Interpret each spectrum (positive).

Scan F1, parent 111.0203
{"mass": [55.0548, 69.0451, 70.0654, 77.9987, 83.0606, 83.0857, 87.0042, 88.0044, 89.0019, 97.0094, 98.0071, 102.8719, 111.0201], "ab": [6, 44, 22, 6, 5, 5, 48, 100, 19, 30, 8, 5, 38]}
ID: Formula: undetermined. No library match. Retention 10.2 min.

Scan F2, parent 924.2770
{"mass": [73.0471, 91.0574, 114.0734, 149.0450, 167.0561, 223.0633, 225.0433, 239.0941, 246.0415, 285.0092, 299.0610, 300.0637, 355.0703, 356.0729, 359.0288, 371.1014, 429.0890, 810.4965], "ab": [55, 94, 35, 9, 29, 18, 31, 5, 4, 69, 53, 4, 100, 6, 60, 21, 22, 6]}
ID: Reads as siloxane background ion. (p = 0.95). Retention 10.3 min.

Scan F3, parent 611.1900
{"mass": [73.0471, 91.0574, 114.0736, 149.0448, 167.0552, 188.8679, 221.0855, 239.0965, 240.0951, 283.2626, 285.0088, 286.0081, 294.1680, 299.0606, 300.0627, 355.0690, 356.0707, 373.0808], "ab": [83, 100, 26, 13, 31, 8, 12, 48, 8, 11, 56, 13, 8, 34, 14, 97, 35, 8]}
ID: Reads as siloxane background ion. (p = 0.95). Retention 10.5 min.

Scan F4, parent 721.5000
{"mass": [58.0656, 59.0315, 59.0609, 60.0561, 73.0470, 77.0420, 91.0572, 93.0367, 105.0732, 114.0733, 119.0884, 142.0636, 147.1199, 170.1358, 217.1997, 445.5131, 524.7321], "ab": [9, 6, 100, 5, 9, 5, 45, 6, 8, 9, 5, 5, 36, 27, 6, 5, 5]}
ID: Small ions: 59.0609 C2H7N2+, 58.0656 C3H8N+. Formula: undetermined. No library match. Retention 10.6 min.

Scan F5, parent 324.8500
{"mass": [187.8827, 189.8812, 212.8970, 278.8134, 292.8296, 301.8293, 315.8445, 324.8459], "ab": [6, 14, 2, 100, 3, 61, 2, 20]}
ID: Reads as inorganic or metal-containing ion. (p = 0.80). Retention 10.7 min.

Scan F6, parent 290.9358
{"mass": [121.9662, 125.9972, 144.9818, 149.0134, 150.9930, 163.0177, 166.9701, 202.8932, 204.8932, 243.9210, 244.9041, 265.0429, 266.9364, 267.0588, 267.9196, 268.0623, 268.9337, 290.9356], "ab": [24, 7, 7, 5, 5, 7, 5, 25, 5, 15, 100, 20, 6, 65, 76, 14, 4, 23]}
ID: Reads as inorganic or metal-containing ion. (p = 0.80). Retention 10.7 min.

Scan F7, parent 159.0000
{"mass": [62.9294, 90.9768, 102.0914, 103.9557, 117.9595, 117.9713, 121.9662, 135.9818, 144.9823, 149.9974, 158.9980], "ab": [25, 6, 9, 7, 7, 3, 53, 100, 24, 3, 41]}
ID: Reads as inorganic or metal-containing ion. (p = 0.80). Retention 10.8 min.

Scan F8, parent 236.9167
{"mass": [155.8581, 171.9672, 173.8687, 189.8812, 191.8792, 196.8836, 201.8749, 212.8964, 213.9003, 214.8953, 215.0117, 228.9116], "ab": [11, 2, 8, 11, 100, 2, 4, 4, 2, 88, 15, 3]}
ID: Reads as inorganic or metal-containing ion. (p = 0.80). Retention 10.8 min.

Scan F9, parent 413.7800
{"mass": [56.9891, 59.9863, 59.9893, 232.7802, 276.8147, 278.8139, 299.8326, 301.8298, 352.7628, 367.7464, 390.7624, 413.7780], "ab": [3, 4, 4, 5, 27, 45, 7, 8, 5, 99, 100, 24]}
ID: Reads as inorganic or metal-containing ion. (p = 0.80). Retention 10.9 min.

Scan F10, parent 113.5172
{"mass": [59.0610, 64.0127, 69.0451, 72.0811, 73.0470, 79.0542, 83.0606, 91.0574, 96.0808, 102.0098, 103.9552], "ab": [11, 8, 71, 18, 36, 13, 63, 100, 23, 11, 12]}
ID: Formula: undetermined. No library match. Retention 11.0 min.

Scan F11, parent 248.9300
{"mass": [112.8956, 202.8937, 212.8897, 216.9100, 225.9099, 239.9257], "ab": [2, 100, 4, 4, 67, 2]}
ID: Reads as inorganic or metal-containing ion. (p = 0.80). Retention 11.2 min.

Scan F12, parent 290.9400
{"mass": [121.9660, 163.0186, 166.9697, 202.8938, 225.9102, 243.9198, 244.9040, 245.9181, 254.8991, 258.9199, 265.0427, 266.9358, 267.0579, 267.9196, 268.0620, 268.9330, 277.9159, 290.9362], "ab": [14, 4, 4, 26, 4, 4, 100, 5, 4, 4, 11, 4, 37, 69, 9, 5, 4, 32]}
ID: Reads as inorganic or metal-containing ion. (p = 0.80). Retention 11.2 min.

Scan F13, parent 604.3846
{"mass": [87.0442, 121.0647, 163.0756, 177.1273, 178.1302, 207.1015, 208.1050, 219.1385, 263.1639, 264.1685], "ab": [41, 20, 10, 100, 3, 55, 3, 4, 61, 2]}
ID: Peaks explained: 263.1639 C16H23O3+, 207.1015 C12H15O3+, 177.1273 C12H17O+, 163.0756 C10H11O2+, 121.0647 C8H9O+, 87.0442 C4H7O2+. Likely Cc1cc(CCC(=O)OCCOCCOCCOC(=O)CCc2cc(C)c(O)c(C(C)(C)C)c2)cc(C(C)(C)C)c1O (C34H50O8, [M+NH4]+). Class: Benzene and substituted derivatives. (p = 0.85). Retention 11.4 min.
Chance of each structure for C34H50O8 [M+NH4]+: Cc1cc(CCC(=O)OCCOCCOCCOC(=O)CCc2cc(C)c(O)c(C(C)(C)C)c2)cc(C(C)(C)C)c1O, p=0.85; something else, p=0.15

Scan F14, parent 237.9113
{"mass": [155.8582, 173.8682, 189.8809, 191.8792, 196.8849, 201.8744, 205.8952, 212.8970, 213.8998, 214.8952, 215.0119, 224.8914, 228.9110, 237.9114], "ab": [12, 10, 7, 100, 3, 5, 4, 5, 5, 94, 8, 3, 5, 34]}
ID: Reads as inorganic or metal-containing ion. (p = 0.80). Retention 11.5 min.

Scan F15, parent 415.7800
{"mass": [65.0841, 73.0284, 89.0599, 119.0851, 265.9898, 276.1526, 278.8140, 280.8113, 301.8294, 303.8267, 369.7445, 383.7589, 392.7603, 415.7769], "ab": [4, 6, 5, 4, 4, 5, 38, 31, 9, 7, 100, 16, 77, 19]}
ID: Reads as inorganic or metal-containing ion. (p = 0.65). Retention 11.5 min.

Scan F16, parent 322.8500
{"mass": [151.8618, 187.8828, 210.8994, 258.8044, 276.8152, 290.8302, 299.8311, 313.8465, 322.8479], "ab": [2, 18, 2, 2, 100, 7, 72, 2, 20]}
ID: Reads as inorganic or metal-containing ion. (p = 0.80). Retention 11.6 min.

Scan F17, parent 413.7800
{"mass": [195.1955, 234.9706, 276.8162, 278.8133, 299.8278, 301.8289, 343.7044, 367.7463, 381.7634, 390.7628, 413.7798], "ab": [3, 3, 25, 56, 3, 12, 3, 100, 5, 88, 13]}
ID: Reads as inorganic or metal-containing ion. (p = 0.80). Retention 11.6 min.

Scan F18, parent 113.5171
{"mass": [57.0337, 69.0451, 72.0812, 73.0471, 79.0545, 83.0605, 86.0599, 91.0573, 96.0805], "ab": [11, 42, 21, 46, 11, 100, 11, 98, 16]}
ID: Formula: undetermined. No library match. Retention 11.6 min.

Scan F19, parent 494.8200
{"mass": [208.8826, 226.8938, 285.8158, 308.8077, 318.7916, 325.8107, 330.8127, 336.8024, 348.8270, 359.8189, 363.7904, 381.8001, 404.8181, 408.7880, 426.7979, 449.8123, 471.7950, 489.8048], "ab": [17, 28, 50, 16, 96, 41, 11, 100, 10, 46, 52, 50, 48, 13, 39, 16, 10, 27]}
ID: Reads as inorganic or metal-containing ion. (p = 0.65). Retention 11.7 min.

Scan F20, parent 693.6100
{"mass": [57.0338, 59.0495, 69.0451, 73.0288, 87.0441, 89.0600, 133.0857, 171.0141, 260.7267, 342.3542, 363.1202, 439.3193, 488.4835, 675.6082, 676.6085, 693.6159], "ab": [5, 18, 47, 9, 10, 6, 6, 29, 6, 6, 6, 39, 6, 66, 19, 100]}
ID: Small ions: 87.0441 C4H7O2+, 69.0451 C3H5N2+, 59.0495 C3H7O+. Formula: undetermined. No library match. Retention 11.7 min.

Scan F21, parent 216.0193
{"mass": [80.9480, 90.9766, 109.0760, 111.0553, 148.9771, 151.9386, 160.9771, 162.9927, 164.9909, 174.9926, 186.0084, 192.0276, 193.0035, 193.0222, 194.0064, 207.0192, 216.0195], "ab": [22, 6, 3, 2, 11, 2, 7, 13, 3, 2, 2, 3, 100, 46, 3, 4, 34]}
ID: Reads as inorganic or metal-containing ion. A better scan would help confirm this. (p = 0.78). Retention 11.8 min.

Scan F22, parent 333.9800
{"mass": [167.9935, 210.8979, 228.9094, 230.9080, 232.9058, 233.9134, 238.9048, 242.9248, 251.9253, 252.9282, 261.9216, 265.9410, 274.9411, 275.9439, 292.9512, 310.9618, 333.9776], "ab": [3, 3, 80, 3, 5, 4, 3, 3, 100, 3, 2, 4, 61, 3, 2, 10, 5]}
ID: Reads as inorganic or metal-containing ion. (p = 0.80). Retention 11.8 min.

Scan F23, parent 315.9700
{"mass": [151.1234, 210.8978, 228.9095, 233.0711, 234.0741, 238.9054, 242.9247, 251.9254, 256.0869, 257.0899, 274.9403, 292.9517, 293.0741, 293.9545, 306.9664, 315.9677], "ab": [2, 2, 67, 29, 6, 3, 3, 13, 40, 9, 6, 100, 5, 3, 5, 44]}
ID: Reads as inorganic or metal-containing ion. (p = 0.80). Retention 11.8 min.

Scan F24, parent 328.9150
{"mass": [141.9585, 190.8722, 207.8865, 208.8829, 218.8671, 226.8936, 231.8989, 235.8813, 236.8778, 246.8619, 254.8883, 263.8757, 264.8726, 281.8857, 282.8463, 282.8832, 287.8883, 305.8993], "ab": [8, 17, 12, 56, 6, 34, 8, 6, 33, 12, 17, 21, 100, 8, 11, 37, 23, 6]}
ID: Reads as inorganic or metal-containing ion. (p = 0.80). Retention 11.8 min.

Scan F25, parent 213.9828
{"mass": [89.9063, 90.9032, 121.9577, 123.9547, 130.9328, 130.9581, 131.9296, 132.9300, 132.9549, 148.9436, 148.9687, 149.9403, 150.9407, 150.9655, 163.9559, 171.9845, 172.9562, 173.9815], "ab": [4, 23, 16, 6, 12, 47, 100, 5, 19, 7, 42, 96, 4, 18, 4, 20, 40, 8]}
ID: Reads as inorganic or metal-containing ion. (p = 0.80). Retention 11.8 min.

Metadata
MS platform: Q Exactive
Method: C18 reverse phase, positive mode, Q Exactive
Run type: blank
Data set: ONR Primary - plasma
